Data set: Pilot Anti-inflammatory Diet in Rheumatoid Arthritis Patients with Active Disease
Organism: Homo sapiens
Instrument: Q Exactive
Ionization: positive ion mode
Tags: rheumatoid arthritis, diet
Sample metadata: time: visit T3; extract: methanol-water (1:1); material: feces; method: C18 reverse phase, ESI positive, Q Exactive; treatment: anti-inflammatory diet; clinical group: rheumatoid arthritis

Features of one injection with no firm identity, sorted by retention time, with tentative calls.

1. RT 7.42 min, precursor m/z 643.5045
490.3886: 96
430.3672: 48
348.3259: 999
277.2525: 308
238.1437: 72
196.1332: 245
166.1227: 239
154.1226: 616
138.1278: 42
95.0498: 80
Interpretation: Formula candidates: C39H67N2O5+, score 0.76. By mass alone: 166.1227 C10H16NO+, 154.1226 C9H16NO+, 95.0498 C6H7O+.

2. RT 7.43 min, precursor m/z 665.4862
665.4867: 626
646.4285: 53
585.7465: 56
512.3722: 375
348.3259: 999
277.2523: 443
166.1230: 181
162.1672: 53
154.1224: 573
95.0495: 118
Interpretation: Formula candidates: C34H70N2O8P+, score 0.38. By mass alone: 166.1230 C10H16NO+, 95.0495 C6H7O+.

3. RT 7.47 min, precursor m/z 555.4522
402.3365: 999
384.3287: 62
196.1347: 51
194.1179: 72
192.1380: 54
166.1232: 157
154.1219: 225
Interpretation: Formula candidates: C35H59N2O3+, score 0.26. By mass alone: 166.1232 C10H16NO+.

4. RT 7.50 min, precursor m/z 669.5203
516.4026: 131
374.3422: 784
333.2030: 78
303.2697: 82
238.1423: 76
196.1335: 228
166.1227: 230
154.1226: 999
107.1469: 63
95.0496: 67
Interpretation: By mass alone: 166.1227 C10H16NO+, 154.1226 C9H16NO+, 95.0496 C6H7O+.

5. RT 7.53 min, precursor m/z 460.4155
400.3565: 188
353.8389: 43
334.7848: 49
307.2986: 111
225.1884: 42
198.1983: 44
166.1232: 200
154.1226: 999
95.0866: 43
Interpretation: Best ion formula, uncertain: C30H54NO2+. Estimated probability 0.82.

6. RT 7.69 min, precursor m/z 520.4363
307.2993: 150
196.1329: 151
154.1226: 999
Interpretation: Formula candidates: C32H58NO4+, score 0.88. By mass alone: 154.1226 C9H16NO+.

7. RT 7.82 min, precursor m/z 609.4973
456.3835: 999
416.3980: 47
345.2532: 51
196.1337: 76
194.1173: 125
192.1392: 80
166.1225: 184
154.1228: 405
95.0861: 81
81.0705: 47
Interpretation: Formula candidates: C39H65N2O3+, score 0.23. By mass alone: 154.1228 C9H16NO+, 95.0861 C7H11+.

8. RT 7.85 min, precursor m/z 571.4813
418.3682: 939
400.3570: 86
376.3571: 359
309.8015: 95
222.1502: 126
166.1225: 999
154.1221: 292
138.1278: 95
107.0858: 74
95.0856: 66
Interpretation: Formula candidates: C36H63N2O3+, score 0.16. By mass alone: 166.1225 C10H16NO+, 138.1278 C9H16N+, 107.0858 C8H11+.

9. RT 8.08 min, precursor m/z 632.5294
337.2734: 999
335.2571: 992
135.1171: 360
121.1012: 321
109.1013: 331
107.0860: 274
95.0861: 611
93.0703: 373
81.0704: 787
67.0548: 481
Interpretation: By mass alone: 95.0861 C7H11+, 81.0704 C6H9+, 67.0548 C5H7+.

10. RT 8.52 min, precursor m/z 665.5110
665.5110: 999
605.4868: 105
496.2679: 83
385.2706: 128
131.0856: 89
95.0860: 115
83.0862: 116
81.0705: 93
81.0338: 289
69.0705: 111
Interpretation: By mass alone: 95.0860 C7H11+, 83.0862 C6H11+, 81.0338 C5H5O+.

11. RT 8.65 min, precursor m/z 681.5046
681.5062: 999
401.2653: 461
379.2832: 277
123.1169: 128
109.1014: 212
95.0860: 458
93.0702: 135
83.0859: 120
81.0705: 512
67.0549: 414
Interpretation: By mass alone: 109.1014 C8H13+, 95.0860 C7H11+, 81.0705 C6H9+.
